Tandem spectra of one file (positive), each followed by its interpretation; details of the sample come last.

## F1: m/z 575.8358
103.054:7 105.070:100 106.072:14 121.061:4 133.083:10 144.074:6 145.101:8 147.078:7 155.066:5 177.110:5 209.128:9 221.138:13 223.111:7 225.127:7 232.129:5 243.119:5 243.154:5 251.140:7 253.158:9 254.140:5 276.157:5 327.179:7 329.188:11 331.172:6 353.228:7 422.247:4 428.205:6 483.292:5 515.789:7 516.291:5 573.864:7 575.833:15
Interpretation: Small ions: 145.101 C11H13+, 105.070 C8H9+, 103.054 C8H7+. Formula: undetermined. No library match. Retention time: 6.9 min.

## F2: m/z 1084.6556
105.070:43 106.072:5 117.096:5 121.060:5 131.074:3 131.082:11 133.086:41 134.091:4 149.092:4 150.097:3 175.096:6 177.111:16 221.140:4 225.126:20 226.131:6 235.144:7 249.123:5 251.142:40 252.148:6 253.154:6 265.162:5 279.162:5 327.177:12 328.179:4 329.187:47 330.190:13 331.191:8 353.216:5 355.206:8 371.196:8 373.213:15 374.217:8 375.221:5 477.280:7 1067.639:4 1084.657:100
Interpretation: Small ions: 149.092 C5H13N2O3+, 105.070 C8H9+. Formula: undetermined. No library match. Retention time: 6.9 min.

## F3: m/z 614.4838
105.069:11[C8H9+] 133.085:18[C6H13O3+] 164.041:2 177.111:14 183.212:2 219.127:4 221.135:8 265.166:2[C12H25O6+] 276.264:2 327.201:4[C14H31O8+] 371.223:5 415.253:51[C18H39O10+] 416.257:19 417.256:6 596.471:3[C31H66NO9+ loss of H2O] 597.461:11[C31H65O10+ loss of NH3] 598.466:4 611.365:2 614.483:100[precursor]
Interpretation: Likely formula C31H64O10 ([M+NH4]+, ion C31H68NO10+). A better scan would help confirm this. (p = 0.71). Retention time: 7.0 min.

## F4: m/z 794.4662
133.086:5[C6H13O3+] 134.090:3 135.118:4 139.113:3[C9H15O+] 176.069:3[C8H11NNaO2+] 303.157:4[C16H24NaO4+] 308.147:9 309.146:4[C18H22NaO3+] 311.258:5[C19H35O3+] 313.277:3 324.140:9 380.168:30 380.316:6 381.168:10 381.319:5 437.291:3[C25H41O6+] 438.286:4[C24H40NO6+] 440.391:4[C30H50NO+] 539.289:3 544.361:4 562.374:15 591.359:4 594.400:3 595.411:6 616.383:14[C33H55NNaO8+] 617.383:9 634.393:58 635.395:30 636.397:7 722.434:3 755.477:4 776.450:4[C40H67NNaO12+ loss of H2O] 790.585:10 791.600:23 792.612:9 794.466:100[precursor]
Interpretation: Best ion formula, uncertain: C40H69NNaO13+. A better scan would help confirm this. (p = 0.70). Retention time: 7.0 min.

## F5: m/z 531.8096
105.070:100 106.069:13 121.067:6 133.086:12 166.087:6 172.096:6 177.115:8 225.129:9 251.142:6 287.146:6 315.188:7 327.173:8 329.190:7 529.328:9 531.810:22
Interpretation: Small ions: 166.087 C9H12NO2+, 105.070 C8H9+. Formula: undetermined. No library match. Retention time: 7.0 min.

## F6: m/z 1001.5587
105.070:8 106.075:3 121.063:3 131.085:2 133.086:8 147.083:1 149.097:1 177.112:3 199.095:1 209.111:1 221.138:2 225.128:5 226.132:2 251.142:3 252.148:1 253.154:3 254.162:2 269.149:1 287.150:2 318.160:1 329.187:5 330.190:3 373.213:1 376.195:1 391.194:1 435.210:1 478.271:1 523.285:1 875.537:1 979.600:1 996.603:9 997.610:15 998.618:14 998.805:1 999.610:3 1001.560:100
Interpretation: Small ions: 149.097 C10H13O+, 131.085 C10H11+, 105.070 C8H9+. Formula: undetermined. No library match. Retention time: 7.0 min.

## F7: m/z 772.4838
109.100:7[C8H13+] 127.114:10 131.080:7 133.087:9[C6H13O3+] 135.114:9 147.112:7 149.136:5 155.104:8 165.165:6 183.175:8[C12H23O+] 195.136:7 219.210:10[C16H27+] 237.223:19 247.241:10[C18H31+] 257.230:5 265.249:5 275.241:10 276.243:13[C19H32O+•] 293.246:12[C19H33O2+] 294.241:7[C18H32NO2+] 302.160:51[C14H24NO6+] 303.156:13 309.187:7 344.294:12[C23H38NO+] 362.305:10[C23H40NO2+] 363.309:6[C20H43O5+] 412.229:5[C28H30NO2+] 576.388:5[C33H54NO7+] 591.360:21[C29H53NO11+•] 594.398:100[C33H56NO8+] 595.400:53[C37H55O6+] 596.401:18 597.417:7 707.467:7 754.473:22[C40H68NO12+ loss of H2O] 755.482:16[C40H69NO12+•]
Interpretation: Best ion formula, uncertain: C40H70NO13+. This ion alone may not settle the call. (p = 0.56). Retention time: 7.0 min.

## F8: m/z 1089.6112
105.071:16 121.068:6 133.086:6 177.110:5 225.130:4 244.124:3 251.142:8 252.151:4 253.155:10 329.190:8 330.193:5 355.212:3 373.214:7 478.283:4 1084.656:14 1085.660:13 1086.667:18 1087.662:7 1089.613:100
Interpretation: Small ions: 133.086 C6H13O3+, 105.071 C8H9+. Formula: undetermined. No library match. Retention time: 7.0 min.

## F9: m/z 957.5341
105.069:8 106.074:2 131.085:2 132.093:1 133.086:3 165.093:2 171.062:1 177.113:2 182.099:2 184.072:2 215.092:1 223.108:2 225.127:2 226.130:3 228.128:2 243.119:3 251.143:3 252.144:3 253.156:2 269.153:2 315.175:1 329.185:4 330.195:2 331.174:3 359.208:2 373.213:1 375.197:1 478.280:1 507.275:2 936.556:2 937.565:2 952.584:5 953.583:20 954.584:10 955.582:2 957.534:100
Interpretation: Small ions: 131.085 C10H11+, 105.069 C8H9+. Formula: undetermined. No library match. Retention time: 7.1 min.

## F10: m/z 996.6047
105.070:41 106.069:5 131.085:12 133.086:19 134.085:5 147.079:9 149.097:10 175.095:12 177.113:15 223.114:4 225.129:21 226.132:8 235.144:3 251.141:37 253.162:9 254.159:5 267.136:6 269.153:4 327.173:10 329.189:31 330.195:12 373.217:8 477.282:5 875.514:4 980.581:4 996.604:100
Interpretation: Small ions: 131.085 C10H11+, 105.070 C8H9+. Formula: undetermined. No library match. Retention time: 7.1 min.

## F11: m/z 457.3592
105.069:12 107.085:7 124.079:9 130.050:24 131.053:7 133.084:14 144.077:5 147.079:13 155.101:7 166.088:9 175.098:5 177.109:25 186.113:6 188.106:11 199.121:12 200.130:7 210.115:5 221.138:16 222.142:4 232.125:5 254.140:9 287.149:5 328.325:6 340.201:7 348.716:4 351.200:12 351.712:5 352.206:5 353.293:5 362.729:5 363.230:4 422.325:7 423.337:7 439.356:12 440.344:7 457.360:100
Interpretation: Small ions: 130.050 C5H8NO3+, 107.085 C8H11+. Formula: undetermined. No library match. Retention time: 7.3 min.

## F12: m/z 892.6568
131.069:11[C6H11O3+] 133.085:70[C6H13O3+] 134.090:5 175.092:3 177.111:25 184.074:5 219.125:6 221.140:7 353.219:2 679.406:13[C30H63O16+] 680.412:3 703.457:4 875.628:5[C44H91O16+ loss of NH3] 892.658:100[precursor]
Interpretation: Best ion formula, uncertain: C44H94NO16+. (p = 0.57). Retention time: 7.3 min.
Ranked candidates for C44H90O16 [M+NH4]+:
- CCCCCCCCCCCCCCOCCOCCOCCOCCOCCOCCOCCOCCOCCOCCOCCOCCOCCOCCOCCO, p=0.26
- none of these, p=0.74

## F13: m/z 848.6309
117.087:2 131.071:2[C6H11O3+] 133.085:27[C6H13O3+] 175.100:4[C11H13NO+•] 177.112:9 184.075:4[C12H10NO+] 239.149:2[C10H23O6+] 635.385:14[C28H59O15+] 636.383:5[C27H58NO15+] 690.398:2 831.616:4 848.630:100[precursor]
Interpretation: Best ion formula, uncertain: C42H90NO15+. (p = 0.63). Retention time: 7.3 min.
Ranked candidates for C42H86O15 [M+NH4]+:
- CCCCCCCCCCCCCCOCCOCCOCCOCCOCCOCCOCCOCCOCCOCCOCCOCCOCCOCCO, p=0.26
- none of these, p=0.74

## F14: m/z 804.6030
117.073:4 131.069:5[C6H11O3+] 133.086:42[C6H13O3+] 134.091:5 147.116:5 177.112:16 184.075:7[C12H10NO+] 380.318:4[C23H42NO3+] 381.321:6 439.378:3[C27H51O4+] 591.358:15[C26H55O14+] 592.358:6 787.570:5 788.576:6[C39H82NO14+ loss of CH4] 801.513:5 802.534:6 804.603:100[precursor]
Interpretation: Likely formula C40H82O14 ([M+NH4]+, ion C40H86NO14+). (p = 0.75). Retention time: 7.4 min.
Ranked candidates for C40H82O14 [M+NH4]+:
- CCCCCCCCCCCCCCOCCOCCOCCOCCOCCOCCOCCOCCOCCOCCOCCOCCOCCO, p=0.46
- none of these, p=0.54

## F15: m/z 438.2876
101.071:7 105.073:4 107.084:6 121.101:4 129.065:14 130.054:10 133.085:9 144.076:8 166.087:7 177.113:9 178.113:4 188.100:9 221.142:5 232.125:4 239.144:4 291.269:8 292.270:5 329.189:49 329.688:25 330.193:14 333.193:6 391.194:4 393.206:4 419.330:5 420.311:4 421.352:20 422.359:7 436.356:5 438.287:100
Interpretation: Small ions: 144.076 C5H10N3O2+, 129.065 C5H9N2O2+, 121.101 C9H13+, 101.071 C4H9N2O+. Formula: undetermined. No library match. Retention time: 7.4 min.

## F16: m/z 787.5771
133.086:21[C6H13O3+] 143.086:7[C11H11+] 175.097:5[C8H15O4+] 177.112:14 178.116:8 221.138:13[C10H21O5+] 265.160:12[C19H21O+] 309.193:5 353.212:9[C23H29O3+] 380.315:23 381.320:5 439.390:4 503.304:5[C22H47O12+] 547.332:8[C24H51O13+] 560.480:6 591.359:100[C26H55O14+] 592.364:41 593.359:8 787.584:8[precursor]
Interpretation: Best ion formula, uncertain: C40H83O14+. This ion alone may not settle the call. (p = 0.76). Retention time: 7.4 min.

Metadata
Sample origin: Cyanobacteria
Acquired on: maXis
Data set: Cyanobacteria Plate 32 33 34
